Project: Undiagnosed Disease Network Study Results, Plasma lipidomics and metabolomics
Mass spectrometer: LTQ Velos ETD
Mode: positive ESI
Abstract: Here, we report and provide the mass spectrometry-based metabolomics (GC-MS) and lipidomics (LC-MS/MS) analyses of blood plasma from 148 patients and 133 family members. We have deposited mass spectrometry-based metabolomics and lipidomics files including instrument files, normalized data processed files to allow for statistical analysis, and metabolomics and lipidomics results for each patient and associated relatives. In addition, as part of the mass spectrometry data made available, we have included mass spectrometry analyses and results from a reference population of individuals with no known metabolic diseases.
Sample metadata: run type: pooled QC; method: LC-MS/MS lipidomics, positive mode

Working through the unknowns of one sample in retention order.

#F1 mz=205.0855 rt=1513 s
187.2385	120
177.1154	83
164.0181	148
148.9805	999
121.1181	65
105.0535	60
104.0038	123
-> Ion formula probably C12H13O3+. A better scan would help confirm this. Much of the strong signal is not assigned to this ion.

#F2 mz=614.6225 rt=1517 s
368.3588	76
264.2329	999	C17H30NO+
-> Ion formula probably C42H80NO+.

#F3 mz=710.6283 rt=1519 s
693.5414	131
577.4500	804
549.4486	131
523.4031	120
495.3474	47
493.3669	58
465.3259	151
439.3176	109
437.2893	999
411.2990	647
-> Ion formula C43H84NO6+; adduct and structure open. A better scan would help confirm this. Much of the strong signal is not assigned to this ion.

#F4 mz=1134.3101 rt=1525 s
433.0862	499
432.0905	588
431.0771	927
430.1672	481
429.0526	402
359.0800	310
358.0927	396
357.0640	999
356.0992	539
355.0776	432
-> Likely siloxane background ion. A better scan would help confirm this.

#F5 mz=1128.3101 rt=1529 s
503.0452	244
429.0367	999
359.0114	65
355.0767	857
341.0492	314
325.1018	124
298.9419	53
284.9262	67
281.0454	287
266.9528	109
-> Likely siloxane background ion. A better scan would help confirm this.

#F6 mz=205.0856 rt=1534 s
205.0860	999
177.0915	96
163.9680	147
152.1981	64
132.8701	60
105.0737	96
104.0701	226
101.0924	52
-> Ion formula probably C12H13O3+. A better scan would help confirm this.

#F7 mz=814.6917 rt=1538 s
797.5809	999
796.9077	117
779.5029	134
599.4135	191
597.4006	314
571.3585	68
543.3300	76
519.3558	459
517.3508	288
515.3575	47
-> Ion formula probably C51H92NO6+. A better scan would help confirm this. Much of the strong signal is not assigned to this ion.

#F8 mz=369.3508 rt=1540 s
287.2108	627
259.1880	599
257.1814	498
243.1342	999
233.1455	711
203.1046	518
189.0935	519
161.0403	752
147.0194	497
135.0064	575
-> Ion formula C27H45+; adduct and structure open. A better scan would help confirm this. Much of the strong signal is not assigned to this ion.

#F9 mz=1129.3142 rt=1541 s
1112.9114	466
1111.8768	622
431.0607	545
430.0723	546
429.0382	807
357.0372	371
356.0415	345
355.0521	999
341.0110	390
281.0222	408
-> Likely siloxane background ion. A better scan would help confirm this.

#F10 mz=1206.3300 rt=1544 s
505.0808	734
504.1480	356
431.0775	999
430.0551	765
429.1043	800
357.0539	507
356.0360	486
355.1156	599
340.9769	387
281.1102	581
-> Likely siloxane background ion. A better scan would help confirm this.

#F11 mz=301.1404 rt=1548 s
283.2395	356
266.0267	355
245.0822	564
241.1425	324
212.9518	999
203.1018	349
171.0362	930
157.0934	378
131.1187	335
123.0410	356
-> Ion formula probably C16H22NaO4+.

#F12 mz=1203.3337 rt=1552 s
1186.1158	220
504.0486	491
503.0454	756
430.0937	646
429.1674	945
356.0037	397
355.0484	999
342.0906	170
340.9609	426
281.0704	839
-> Likely siloxane background ion. A better scan would help confirm this.

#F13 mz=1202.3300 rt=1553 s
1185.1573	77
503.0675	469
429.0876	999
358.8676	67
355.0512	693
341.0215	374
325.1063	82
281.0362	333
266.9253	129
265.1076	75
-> Likely siloxane background ion. A better scan would help confirm this.

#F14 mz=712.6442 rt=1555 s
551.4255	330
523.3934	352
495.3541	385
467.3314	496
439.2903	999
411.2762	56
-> Ion formula C43H86NO6+; adduct and structure open. A better scan would help confirm this. Much of the strong signal is not assigned to this ion.

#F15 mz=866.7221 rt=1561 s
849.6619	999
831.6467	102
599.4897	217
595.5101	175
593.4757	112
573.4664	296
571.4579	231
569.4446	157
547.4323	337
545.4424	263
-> Ion formula probably C55H96NO6+.
